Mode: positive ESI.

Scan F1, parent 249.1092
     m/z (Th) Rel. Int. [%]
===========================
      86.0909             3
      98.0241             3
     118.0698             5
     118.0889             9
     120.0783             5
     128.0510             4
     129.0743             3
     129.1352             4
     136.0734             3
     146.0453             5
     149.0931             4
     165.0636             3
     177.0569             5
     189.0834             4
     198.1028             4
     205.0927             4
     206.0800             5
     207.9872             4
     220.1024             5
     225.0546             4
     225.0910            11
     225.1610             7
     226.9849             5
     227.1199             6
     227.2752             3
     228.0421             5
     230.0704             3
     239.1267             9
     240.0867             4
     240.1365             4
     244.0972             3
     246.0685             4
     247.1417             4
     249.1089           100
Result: Best ion formula, uncertain: C12H18NaO4+. Another ion of the same compound would help confirm this. tR 2.3 min.

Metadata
Source: Mus musculus
Acquired on: Bruker impact HD (Q-TOF)
Preparation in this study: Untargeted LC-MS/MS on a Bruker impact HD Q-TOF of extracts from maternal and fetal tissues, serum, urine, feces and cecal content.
Time: embryonic day 17.5
Material: feces
Data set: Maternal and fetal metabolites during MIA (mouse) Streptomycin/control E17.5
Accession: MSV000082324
